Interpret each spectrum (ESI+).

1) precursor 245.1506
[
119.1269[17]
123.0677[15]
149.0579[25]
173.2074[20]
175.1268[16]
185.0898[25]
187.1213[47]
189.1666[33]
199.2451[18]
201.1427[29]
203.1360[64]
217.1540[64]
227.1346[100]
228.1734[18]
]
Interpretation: Best ion formula, uncertain: C16H21O2+. This scan alone may not settle the call. Some main peaks are unassigned, so the spectrum may be mixed. Retention time: 7.5 min.

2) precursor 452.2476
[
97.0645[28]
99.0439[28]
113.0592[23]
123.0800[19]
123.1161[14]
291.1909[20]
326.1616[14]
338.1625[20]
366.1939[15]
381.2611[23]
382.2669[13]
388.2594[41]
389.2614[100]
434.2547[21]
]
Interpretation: Small ions: 123.1161 C9H15+. No confident formula. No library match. Retention time: 7.6 min.

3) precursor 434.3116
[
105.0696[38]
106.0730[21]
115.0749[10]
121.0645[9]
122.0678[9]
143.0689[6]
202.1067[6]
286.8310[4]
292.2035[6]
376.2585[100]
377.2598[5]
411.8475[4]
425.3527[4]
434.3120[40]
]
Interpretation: Small ions: 105.0696 C8H9+. No confident formula. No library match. Retention time: 7.7 min.

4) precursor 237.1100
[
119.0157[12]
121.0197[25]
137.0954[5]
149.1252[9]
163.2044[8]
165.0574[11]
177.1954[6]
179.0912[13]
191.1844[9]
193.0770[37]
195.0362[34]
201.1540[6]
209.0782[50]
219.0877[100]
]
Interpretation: Composition C13H17O4+; not identified further. This scan alone may not settle the call. Some main peaks are unassigned, so the spectrum may be mixed. Retention time: 8.1 min.

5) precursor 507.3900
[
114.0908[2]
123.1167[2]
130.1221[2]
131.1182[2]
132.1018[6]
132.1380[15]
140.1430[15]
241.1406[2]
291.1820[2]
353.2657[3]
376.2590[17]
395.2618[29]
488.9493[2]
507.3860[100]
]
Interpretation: Small ions: 140.1430 C9H18N+, 132.1380 C7H18NO+, 131.1182 C6H15N2O+, 123.1167 C9H15+. No confident formula. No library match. Retention time: 8.3 min.

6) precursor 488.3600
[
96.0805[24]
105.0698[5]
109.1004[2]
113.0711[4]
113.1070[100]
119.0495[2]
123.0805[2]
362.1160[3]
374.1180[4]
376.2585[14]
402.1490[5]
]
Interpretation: Small ions: 113.1070 C6H13N2+, 96.0805 C6H10N+. No confident formula. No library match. Retention time: 8.5 min.

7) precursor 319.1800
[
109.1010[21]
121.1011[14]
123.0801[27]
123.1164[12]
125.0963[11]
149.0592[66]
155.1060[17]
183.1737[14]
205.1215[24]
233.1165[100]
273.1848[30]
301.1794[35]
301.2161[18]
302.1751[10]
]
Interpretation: Small ions: 125.0963 C8H13O+, 123.1164 C9H15+, 121.1011 C9H13+, 109.1010 C8H13+. No confident formula. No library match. Retention time: 8.6 min.

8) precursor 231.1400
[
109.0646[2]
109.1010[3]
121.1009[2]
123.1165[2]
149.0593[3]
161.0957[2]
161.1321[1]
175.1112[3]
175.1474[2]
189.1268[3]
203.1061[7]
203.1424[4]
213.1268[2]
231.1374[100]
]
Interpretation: Small ions: 123.1165 C9H15+, 109.1010 C8H13+. No confident formula. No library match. Retention time: 8.9 min.

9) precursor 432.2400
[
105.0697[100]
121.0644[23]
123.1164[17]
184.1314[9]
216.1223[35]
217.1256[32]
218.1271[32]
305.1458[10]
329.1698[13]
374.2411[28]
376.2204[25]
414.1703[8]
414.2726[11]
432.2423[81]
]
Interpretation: Small ions: 123.1164 C9H15+, 105.0697 C8H9+. No confident formula. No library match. Retention time: 9.0 min.

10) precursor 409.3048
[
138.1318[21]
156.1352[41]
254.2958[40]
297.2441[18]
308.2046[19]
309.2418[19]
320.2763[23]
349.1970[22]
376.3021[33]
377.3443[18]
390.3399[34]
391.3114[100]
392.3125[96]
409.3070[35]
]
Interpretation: Composition C23H41N2O4+; not identified further. This scan alone may not settle the call. Some main peaks are unassigned, so the spectrum may be mixed. Retention time: 9.0 min.

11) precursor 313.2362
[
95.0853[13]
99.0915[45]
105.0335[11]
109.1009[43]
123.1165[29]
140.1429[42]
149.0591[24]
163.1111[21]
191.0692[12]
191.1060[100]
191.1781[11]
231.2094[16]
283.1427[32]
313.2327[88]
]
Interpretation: Best ion formula, uncertain: C18H33O4+. The call may need more than this one scan. Retention time: 9.1 min.

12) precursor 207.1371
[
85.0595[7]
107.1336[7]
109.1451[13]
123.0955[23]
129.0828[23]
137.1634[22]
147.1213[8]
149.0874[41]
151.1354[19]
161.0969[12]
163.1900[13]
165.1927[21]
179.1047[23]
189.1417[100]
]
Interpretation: Best ion formula, uncertain: C13H19O2+. Some main peaks are unassigned, so the spectrum may be mixed. Retention time: 9.1 min.

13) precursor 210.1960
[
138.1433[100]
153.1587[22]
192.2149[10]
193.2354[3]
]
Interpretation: Composition C12H24N3+; not identified further. This scan alone may not settle the call. Some main peaks are unassigned, so the spectrum may be mixed. Retention time: 9.1 min.

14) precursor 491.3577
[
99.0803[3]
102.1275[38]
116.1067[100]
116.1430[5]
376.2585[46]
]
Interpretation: Small ions: 102.1275 C6H16N+. Ranked ion formulas (unconfirmed): C27H47N4O4+ (97% of fragment height). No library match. Retention time: 9.2 min.

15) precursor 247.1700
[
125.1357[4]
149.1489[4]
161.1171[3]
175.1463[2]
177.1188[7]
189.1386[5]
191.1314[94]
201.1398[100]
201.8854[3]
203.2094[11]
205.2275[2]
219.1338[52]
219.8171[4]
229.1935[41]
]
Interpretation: Composition C16H23O2+; not identified further. This scan alone may not settle the call. Some main peaks are unassigned, so the spectrum may be mixed. Retention time: 9.3 min.

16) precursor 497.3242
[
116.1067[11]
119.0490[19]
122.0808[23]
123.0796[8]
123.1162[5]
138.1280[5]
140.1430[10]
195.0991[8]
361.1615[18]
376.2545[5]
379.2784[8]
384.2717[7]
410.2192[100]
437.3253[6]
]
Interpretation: Small ions: 140.1430 C9H18N+, 138.1280 C9H16N+, 123.1162 C9H15+, 122.0808 C4H12NO3+. No confident formula. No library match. Retention time: 9.3 min.

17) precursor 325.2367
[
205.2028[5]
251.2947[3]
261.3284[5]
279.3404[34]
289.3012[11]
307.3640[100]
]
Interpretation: Composition C19H33O4+; not identified further. This scan alone may not settle the call. Some main peaks are unassigned, so the spectrum may be mixed. Retention time: 9.4 min.

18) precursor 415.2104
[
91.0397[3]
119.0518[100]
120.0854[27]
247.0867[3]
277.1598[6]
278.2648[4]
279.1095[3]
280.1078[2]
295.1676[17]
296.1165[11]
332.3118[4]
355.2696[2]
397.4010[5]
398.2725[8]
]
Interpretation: Best ion formula, uncertain: C24H31O6+. Some main peaks are unassigned, so the spectrum may be mixed. Retention time: 9.5 min.

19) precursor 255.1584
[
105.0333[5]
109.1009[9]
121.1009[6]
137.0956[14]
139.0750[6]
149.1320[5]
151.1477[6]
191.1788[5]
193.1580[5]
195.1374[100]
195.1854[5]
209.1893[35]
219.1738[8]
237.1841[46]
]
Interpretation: Best ion formula, uncertain: C14H23O4+. This ion alone may not settle the call. Retention time: 9.6 min.
Annotated peaks: 105.0333 C7H5O+ | 109.1009 C8H13+ | 121.1009 C9H13+ | 137.0956 C9H13O+ | 139.0750 C8H11O2+ | 149.1320 C11H17+ | 151.1477 C11H19+ | 193.1580 C13H21O+ loss of CH2O3 | 195.1374 C12H19O2+ loss of C2H4O2

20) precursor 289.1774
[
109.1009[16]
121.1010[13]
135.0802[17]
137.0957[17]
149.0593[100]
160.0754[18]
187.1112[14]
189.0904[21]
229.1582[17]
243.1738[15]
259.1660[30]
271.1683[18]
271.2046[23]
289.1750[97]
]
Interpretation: Losses from the precursor: H2O to 271.1683, CH2O2 to 243.1738, C2H4O2 to 229.1582. Ranked ion formulas (unconfirmed): C18H25O3+ (75% of fragment height). Assuming C18H25O3+: assigned ions: 271.1683 C18H23O2+, 243.1738 C17H23O+, 229.1582 C16H21O+, 189.0904 C12H13O2+, 187.1112 C13H15O+, 149.0593 C9H9O2+, 137.0957 C9H13O+, 135.0802 C9H11O+, 121.1010 C9H13+, 109.1009 C8H13+. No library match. Retention time: 9.6 min.

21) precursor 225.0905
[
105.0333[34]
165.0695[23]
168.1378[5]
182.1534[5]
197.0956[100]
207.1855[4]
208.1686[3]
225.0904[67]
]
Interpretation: [M+H-H2O]+ of C15H14O3; best candidate, uncertain: methyl 2-hydroxy-2,2-diphenylacetate, COC(=O)C(O)(c1ccccc1)c1ccccc1. Retention time: 9.7 min.
Candidates for C15H14O3 [M+H-H2O]+, with the chance of each: methyl 2-hydroxy-2,2-diphenylacetate, COC(=O)C(O)(c1ccccc1)c1ccccc1 0.67 | not listed 0.33
Annotated peaks: 105.0333 C7H5O+ | 165.0695 C13H9+ loss of C2H4O2 | 197.0956 C14H13O+ loss of CO | 225.0904 C15H13O2+ precursor

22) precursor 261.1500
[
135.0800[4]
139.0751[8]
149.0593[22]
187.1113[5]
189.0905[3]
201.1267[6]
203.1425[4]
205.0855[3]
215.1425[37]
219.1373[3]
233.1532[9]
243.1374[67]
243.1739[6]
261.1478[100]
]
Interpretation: Reads as calcium adduct ion (CaC13H23N3+). Retention time: 9.7 min.

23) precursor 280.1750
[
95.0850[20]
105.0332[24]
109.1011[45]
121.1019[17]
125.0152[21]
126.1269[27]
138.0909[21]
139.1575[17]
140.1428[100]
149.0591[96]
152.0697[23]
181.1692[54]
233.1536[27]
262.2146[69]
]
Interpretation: Losses from the precursor: C2H8NO4P to 139.1575. Small ions: 140.1428 C9H18N+, 126.1269 C8H16N+, 121.1019 C9H13+. No confident formula. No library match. Retention time: 9.8 min.

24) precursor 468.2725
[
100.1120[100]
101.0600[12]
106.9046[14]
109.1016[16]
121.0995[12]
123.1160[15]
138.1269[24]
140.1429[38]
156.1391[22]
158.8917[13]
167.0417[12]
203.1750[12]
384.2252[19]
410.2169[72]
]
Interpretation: Small ions: 140.1429 C9H18N+, 138.1269 C9H16N+, 123.1160 C9H15+, 109.1016 C8H13+, 101.0600 C5H9O2+, 100.1120 C6H14N+. No confident formula. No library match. Retention time: 9.9 min.

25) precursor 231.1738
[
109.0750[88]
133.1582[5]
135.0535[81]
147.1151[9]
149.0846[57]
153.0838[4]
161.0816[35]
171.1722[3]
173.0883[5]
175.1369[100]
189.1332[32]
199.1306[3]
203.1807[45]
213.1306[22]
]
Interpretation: Composition C16H23O+; not identified further. This scan alone may not settle the call. Some main peaks are unassigned, so the spectrum may be mixed. Retention time: 10.0 min.

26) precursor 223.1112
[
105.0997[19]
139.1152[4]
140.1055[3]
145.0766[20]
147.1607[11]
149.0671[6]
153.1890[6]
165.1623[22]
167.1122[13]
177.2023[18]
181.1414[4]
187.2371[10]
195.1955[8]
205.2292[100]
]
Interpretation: Composition C16H15O+; not identified further. This scan alone may not settle the call. Some main peaks are unassigned, so the spectrum may be mixed. Retention time: 10.0 min.

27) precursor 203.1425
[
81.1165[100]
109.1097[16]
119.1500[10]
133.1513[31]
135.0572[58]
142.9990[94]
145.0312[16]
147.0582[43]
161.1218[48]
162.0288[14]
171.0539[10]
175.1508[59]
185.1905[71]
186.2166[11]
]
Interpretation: Best ion formula, uncertain: C14H19O+. This scan alone may not settle the call. Some main peaks are unassigned, so the spectrum may be mixed. Retention time: 10.1 min.

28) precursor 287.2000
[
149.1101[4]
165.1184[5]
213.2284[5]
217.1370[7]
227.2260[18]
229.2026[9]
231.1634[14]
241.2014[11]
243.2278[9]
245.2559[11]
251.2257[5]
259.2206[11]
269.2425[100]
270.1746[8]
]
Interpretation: Composition C19H27O2+; not identified further. This scan alone may not settle the call. Some main peaks are unassigned, so the spectrum may be mixed. Retention time: 10.1 min.

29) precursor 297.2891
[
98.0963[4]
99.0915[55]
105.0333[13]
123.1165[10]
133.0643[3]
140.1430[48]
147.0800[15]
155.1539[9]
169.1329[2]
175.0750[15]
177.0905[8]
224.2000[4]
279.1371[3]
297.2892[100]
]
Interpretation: Ion C18H37N2O+, likely [M+H]+ of C18H36N2O; structure open. Retention time: 10.1 min.
Candidates for C18H36N2O [M+H]+, with the chance of each: N-(2,2,6,6-tetramethylpiperidin-4-yl)nonanamide, CCCCCCCCC(=O)NC1CC(C)(C)NC(C)(C)C1 0.16 | CC1(C)CC(OC2CC(C)(C)NC(C)(C)C2)CC(C)(C)N1 0.14 | CC1(C)CCCC(C)(C)N1N1C(C)(C)CC(O)CC1(C)C 0.10 | not listed 0.60
Annotated peaks: 98.0963 C6H12N+ | 99.0915 C5H11N2+ | 123.1165 C9H15+ | 140.1430 C9H18N+ | 155.1539 C9H19N2+ | 169.1329 C9H17N2O+ | 224.2000 C14H26NO+ loss of C4H11N | 297.2892 C18H37N2O+ precursor

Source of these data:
Organism or sample type: Homo sapiens
Instrument: LTQ Orbitrap Velos
Material: primary human airway epithelial cells
Treatment: mock infection
Method: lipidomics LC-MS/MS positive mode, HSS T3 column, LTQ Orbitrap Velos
Time: 48 h
Title: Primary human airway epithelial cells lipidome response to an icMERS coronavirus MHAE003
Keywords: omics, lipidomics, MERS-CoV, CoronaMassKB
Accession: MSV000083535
